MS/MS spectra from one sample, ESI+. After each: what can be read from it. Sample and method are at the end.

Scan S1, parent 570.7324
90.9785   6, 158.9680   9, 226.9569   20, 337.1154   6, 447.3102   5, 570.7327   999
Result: Likely inorganic or metal-containing ion. This scan alone may not settle the call. Estimated probability 0.74. Elutes at 603 s.

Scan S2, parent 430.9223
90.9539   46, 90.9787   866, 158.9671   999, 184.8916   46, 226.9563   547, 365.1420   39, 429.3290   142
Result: Likely inorganic or metal-containing ion. Estimated probability 0.80. Elutes at 641 s.

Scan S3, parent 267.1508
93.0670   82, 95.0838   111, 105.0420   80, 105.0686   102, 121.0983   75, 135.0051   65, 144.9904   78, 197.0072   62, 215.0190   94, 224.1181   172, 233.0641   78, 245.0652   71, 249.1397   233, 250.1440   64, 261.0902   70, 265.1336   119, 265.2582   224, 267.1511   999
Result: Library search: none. No confident formula. Neutral losses: H2O to 249.1397. Elutes at 339 s.

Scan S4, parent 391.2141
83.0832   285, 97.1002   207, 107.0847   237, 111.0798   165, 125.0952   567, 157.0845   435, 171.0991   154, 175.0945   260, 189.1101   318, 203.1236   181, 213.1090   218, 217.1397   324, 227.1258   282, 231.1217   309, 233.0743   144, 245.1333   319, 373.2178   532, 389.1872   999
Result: Tentative composition C20H32NaO6+. This scan alone may not settle the call. Estimated probability 0.51. Elutes at 264 s.
Fragment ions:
  97.1002 = C7H13+
  171.0991 = C7H16NaO3+
  189.1101 = C9H17O4+
  213.1090 = C9H18NaO4+
  245.1333 = C10H22NaO5+

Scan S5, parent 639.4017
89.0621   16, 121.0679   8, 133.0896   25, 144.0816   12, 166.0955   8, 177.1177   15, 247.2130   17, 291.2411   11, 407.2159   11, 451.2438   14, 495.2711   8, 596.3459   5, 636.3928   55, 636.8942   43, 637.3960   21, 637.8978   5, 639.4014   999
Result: Tentative composition C33H60NaO10+. This ion alone may not settle the call. Elutes at 416 s.

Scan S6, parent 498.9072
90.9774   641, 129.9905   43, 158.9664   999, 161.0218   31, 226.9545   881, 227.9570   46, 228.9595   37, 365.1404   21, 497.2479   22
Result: Likely salt cluster ion: C7H3O10F6Na6+. Estimated probability 0.96. Elutes at 686 s.

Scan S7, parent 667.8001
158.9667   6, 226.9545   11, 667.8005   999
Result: Likely inorganic or metal-containing ion. Estimated probability 0.80. Elutes at 675 s.

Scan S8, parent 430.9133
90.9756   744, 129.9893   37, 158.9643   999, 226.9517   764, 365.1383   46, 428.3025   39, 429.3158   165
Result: Likely inorganic or metal-containing ion. Estimated probability 0.80. Elutes at 646 s.

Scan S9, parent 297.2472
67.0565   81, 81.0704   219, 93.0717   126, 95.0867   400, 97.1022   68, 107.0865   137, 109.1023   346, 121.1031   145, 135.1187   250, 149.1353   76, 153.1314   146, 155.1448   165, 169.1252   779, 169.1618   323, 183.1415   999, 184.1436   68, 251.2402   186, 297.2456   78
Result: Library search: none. No confident formula. Neutral losses: CH2O2 to 251.2402. Low-mass fragments fit 155.1448 C10H19O+, 135.1187 C10H15+, 121.1031 C9H13+, 97.1022 C7H13+, 95.0867 C7H11+, 93.0717 C7H9+. Elutes at 421 s.

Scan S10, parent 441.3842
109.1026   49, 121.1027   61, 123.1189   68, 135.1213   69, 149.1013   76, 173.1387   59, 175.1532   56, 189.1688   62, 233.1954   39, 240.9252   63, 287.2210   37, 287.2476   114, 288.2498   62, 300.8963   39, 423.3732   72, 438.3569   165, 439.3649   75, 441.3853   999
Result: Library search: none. No confident formula. Neutral losses: H2O to 423.3732. Low-mass fragments fit 121.1027 C9H13+, 109.1026 C8H13+. Elutes at 534 s.

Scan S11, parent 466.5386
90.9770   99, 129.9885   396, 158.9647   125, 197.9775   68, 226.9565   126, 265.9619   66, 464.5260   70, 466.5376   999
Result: Likely inorganic or metal-containing ion. Estimated probability 0.80. Elutes at 706 s.

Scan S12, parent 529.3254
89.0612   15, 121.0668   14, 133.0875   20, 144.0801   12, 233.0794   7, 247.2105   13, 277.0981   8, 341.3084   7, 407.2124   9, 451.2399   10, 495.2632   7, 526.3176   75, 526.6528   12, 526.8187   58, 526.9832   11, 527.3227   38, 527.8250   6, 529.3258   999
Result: Tentative composition C26H51NaO7P+. This ion alone may not settle the call. Elutes at 421 s.

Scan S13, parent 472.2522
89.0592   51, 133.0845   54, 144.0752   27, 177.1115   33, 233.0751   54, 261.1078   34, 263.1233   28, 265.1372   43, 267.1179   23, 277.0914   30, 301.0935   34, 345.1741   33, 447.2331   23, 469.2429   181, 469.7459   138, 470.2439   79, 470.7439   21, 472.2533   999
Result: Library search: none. No confident formula. Low-mass fragments fit 144.0752 C5H10N3O2+, 89.0592 C4H9O2+. Elutes at 227 s.

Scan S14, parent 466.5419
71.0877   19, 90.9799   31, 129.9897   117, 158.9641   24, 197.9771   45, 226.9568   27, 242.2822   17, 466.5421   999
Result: Likely inorganic or metal-containing ion. Estimated probability 0.80. Elutes at 669 s.

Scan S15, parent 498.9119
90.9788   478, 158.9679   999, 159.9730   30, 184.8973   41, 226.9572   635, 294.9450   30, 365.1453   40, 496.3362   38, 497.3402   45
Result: Likely inorganic or metal-containing ion. Estimated probability 0.80. Elutes at 622 s.

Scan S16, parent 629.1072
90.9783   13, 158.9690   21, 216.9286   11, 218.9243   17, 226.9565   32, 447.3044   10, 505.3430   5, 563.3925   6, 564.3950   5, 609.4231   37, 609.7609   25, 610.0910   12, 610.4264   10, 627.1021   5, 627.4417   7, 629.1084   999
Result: Likely inorganic or metal-containing ion. Estimated probability 0.80. Elutes at 638 s.

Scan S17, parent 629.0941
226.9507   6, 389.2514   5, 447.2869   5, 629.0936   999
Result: Likely inorganic or metal-containing ion. This scan alone may not settle the call. Estimated probability 0.78. Elutes at 644 s.

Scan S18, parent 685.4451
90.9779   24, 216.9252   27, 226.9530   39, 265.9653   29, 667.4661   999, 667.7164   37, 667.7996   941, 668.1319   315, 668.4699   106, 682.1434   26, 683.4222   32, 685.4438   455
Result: Tentative composition C42H63NaO4P+. This ion alone may not settle the call. Some main peaks are unassigned, so the spectrum may be mixed. Elutes at 684 s.

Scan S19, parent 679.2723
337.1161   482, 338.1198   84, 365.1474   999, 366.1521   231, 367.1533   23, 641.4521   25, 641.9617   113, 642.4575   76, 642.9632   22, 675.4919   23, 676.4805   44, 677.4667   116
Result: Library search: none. Tentative formulas, best first: C37H43O12+ (score 0.12, explains 60%). Elutes at 514 s.

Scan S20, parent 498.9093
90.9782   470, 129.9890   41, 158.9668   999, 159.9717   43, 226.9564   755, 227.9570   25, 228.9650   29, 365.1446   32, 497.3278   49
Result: Likely inorganic or metal-containing ion. Estimated probability 0.80. Elutes at 654 s.

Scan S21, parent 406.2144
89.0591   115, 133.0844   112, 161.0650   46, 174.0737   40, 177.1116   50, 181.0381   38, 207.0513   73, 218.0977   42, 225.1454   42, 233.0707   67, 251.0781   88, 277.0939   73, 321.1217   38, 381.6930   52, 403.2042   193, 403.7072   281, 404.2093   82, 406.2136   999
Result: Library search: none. No confident formula. Low-mass fragments fit 89.0591 C4H9O2+. Elutes at 219 s.

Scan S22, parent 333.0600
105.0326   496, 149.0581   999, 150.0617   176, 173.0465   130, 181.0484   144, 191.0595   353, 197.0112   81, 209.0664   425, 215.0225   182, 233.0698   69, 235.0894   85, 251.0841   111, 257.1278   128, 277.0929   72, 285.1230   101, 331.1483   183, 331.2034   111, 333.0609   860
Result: [M+Na]+ of C12H14N4O4S, probably Sulfadimethoxine, COc1cc(NS(=O)(=O)c2ccc(N)cc2)nc(OC)n1. Likely class: Benzene and substituted derivatives. This ion alone may not settle the call. Estimated probability 0.72. Elutes at 230 s.

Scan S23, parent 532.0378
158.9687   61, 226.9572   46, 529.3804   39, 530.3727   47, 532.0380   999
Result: Likely inorganic or metal-containing ion. This scan alone may not settle the call. Estimated probability 0.78. Elutes at 579 s.

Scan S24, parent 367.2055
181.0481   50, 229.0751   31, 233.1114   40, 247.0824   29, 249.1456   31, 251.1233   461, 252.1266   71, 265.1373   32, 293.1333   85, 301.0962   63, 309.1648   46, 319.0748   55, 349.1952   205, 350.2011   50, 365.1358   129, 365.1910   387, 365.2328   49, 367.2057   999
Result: Tentative composition C18H32NaO6+. This scan alone may not settle the call. Elutes at 227 s.

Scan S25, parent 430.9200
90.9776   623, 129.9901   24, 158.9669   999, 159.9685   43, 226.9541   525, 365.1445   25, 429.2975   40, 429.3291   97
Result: Likely salt cluster ion: C6H6O12Na7+. Estimated probability 0.84. Elutes at 678 s.

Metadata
Source: Homo sapiens
Mass spectrometer: impact
Method: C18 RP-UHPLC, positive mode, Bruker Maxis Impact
Material: Stool
Project: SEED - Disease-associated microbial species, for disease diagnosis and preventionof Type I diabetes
